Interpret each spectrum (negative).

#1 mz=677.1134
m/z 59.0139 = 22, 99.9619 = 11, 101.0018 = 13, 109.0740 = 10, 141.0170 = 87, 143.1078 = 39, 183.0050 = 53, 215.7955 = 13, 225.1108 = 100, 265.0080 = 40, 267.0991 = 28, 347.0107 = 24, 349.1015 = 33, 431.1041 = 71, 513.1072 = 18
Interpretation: No confident formula. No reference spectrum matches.

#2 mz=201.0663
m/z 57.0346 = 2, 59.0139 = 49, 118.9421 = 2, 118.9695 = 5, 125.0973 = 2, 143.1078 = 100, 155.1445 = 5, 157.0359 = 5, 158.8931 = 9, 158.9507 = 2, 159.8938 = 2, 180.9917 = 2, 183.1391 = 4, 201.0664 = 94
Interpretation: No confident formula. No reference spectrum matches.

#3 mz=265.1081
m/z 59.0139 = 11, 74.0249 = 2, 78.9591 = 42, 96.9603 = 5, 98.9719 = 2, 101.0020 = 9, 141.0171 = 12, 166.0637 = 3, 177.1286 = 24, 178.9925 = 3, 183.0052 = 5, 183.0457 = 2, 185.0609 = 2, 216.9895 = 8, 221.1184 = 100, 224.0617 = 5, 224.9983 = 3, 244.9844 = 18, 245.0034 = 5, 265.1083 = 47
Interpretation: C14H17O5-; most likely C14H18O5 as [M-H]-. No structure assigned.
Fragment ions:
  59.0139 C2H3O2-
  177.1286 C12H17O- loss of C2O4
  221.1184 C13H17O3- loss of CO2
  265.1083 precursor

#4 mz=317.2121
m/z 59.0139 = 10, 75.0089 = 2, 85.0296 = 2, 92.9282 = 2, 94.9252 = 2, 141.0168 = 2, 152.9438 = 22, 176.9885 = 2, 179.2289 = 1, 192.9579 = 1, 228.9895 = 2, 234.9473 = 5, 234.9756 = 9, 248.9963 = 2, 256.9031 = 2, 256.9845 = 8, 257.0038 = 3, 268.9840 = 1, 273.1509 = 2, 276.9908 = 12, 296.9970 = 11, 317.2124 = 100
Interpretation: C20H29O3-; most likely C20H30O3 as [M-H]-. No structure assigned.

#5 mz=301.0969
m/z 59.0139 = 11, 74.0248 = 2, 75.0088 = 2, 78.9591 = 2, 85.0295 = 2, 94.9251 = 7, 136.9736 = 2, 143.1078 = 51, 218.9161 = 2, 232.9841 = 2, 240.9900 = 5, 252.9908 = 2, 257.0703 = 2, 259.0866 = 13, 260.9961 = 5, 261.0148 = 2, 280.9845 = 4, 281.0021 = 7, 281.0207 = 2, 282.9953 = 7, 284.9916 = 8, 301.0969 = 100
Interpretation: Neutral losses: C2H2O to 259.0866. No confident formula. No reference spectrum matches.

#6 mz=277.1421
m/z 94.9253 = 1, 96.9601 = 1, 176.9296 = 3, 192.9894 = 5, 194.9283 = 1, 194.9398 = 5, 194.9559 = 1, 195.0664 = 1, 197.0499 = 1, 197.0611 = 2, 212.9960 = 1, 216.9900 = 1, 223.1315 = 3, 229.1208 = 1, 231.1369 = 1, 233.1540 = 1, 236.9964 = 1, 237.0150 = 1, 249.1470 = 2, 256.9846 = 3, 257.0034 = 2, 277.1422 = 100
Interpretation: Ion formula C14H22NaO4-; adduct and structure open. This ion alone may not settle the call.

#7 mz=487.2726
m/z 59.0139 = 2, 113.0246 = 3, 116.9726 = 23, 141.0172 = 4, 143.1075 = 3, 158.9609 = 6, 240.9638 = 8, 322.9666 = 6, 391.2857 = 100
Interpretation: Ranked ion formulas (unconfirmed): C25H43O7S-, score 0.17. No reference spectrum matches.

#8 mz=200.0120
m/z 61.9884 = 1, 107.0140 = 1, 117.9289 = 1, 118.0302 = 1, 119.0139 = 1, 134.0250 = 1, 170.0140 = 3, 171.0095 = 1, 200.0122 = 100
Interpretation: Ion formula C8H7ClNO3-; adduct and structure open. Class: Phenols.
Fragment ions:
  118.0302 C7H4NO- loss of CH3ClO2
  134.0250 C7H4NO2- loss of CH3ClO
  171.0095 C7H6ClNO2-•
  200.0122 precursor

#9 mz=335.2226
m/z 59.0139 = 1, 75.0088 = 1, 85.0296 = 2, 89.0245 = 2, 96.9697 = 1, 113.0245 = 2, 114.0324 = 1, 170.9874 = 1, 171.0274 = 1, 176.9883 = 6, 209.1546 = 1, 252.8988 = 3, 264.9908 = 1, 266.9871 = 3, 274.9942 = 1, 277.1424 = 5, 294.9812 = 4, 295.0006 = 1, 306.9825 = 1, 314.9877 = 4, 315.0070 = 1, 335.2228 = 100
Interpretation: Tentative composition C20H31O4-.

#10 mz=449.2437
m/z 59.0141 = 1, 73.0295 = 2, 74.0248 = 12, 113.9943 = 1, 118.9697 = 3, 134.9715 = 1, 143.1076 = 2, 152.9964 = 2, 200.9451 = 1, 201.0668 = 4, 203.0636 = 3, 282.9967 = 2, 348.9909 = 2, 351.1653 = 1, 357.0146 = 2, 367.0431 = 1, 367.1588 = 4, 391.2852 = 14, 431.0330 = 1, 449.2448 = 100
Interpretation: No confident formula. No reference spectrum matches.

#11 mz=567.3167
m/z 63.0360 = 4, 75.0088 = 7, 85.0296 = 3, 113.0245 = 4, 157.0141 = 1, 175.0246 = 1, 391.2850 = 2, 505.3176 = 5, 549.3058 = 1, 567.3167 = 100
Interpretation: Tentatively CC(CCC(=O)O)C1CCC2C3C(O)CC4CC(OC5OC(C(=O)O)C(O)C(O)C5O)CCC4(C)C3CCC12C or a related isomer (C30H48O10, [M-H]-). Class: Steroids and steroid derivatives.
Possible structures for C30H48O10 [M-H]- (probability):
  deoxycholic acid 3-glucuronide, CC(CCC(=O)O)C1CCC2C3CCC4CC(OC5OC(C(=O)O)C(O)C(O)C5O)CCC4(C)C3CC(O)C12C, p=0.10
  hyodeoxycholate 6-O-(beta-glucuronate), CC(CCC(=O)O)C1CCC2C3CC(OC4OC(C(=O)O)C(O)C(O)C4O)C4CC(O)CCC4(C)C3CCC12C, p=0.09
  CC(CCC(=O)O)C1CCC2C3C(O)CC4CC(OC5OC(C(=O)O)C(O)C(O)C5O)CCC4(C)C3CCC12C, p=0.04
  not listed, p=0.77
Fragment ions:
  75.0088 C2H3O3-
  85.0296 C4H5O2-
  113.0245 C5H5O3-
  157.0141 C6H5O5-
  175.0246 C6H7O6-
  391.2850 C24H39O4-
  505.3176 C29H45O7- loss of CH2O3
  549.3058 C30H45O9- loss of H2O
  567.3167 precursor

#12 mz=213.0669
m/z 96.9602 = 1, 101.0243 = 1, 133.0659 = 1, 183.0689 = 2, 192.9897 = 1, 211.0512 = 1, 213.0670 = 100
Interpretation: C12H9N2O2-; most likely C12H10N2O2 as [M-H]-. No structure assigned.

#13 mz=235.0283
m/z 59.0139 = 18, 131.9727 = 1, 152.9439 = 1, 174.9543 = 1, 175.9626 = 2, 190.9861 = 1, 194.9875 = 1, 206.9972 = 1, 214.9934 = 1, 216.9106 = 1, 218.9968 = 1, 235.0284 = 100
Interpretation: Ranked ion formulas (unconfirmed): C8H11O6S-, score 0.37. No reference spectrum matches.

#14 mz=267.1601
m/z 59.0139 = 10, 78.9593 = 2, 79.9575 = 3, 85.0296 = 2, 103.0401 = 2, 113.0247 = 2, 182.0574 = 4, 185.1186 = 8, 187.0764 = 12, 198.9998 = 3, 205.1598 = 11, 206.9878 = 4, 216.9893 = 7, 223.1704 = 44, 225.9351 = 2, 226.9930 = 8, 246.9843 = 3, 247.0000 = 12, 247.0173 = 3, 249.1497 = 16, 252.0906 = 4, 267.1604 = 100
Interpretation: C15H23O4-; most likely C15H24O4 as [M-H]-. No structure assigned.
Fragment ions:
  59.0139 C2H3O2-
  85.0296 C4H5O2-
  103.0401 C4H7O3-
  113.0247 C5H5O3-
  185.1186 C10H17O3- loss of C5H6O
  187.0764 C12H11O2- loss of C3H12O2
  205.1598 C14H21O- loss of CH2O3
  223.1704 C14H23O2- loss of CO2
  249.1497 C15H21O3- loss of H2O
  267.1604 precursor

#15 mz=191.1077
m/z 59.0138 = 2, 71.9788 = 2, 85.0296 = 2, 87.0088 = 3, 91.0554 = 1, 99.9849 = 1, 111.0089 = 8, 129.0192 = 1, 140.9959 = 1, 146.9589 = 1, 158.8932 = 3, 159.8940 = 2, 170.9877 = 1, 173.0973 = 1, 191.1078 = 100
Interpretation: Tentative composition C12H15O2-.

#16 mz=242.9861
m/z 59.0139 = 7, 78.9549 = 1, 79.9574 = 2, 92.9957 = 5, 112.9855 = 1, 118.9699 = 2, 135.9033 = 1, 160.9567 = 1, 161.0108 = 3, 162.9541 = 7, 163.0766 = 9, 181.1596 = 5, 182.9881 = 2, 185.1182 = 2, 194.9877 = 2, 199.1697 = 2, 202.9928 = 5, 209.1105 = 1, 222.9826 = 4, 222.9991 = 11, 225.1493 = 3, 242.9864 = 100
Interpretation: No confident formula. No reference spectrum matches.

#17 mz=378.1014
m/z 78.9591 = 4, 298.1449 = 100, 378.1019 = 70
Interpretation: C18H20NO6S-; most likely C18H21NO6S as [M-H]-. No structure assigned.
Fragment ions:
  298.1449 C18H20NO3- loss of SO3
  378.1019 precursor

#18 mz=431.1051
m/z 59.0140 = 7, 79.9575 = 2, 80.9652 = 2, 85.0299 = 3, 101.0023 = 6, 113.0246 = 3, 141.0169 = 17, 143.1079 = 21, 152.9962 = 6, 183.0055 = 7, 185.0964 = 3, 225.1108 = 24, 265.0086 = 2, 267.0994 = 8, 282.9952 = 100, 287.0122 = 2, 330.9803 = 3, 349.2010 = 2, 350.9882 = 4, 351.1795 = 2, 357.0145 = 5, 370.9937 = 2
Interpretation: No confident formula. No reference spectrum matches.

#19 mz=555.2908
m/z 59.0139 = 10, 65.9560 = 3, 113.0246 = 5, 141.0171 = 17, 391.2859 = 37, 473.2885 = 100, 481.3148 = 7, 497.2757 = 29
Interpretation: No confident formula. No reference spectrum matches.

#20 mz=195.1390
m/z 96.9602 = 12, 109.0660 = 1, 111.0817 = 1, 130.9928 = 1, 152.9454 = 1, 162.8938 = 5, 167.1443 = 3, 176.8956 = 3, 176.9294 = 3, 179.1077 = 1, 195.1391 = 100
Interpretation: C12H19O2-; most likely C12H20O2 as [M-H]-. No structure assigned.

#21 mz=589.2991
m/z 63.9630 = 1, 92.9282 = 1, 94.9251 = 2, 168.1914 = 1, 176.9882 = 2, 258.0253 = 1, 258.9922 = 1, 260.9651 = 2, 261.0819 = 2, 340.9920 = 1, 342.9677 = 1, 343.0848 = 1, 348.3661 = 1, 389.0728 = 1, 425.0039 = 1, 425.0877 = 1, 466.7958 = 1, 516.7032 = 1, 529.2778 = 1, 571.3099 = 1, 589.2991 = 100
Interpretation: Ion formula C30H46NaO10-; adduct and structure open. This ion alone may not settle the call.

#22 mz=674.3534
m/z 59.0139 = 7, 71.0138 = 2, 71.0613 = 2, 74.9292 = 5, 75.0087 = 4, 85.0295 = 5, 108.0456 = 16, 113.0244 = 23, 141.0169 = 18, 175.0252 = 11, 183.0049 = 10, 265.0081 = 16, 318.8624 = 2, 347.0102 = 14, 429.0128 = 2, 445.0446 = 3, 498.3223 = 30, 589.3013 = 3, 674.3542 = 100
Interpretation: Tentative composition C36H52NO11-.
Fragment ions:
  59.0139 C2H3O2-
  71.0138 C3H3O2-
  75.0087 C2H3O3-
  85.0295 C4H5O2-
  108.0456 C6H6NO-
  113.0244 C5H5O3-
  175.0252 C6H7O6-
  265.0081 C7H7NO10-•
  498.3223 C30H44NO5-
  589.3013 C32H45O10- loss of C4H7NO
  674.3542 precursor
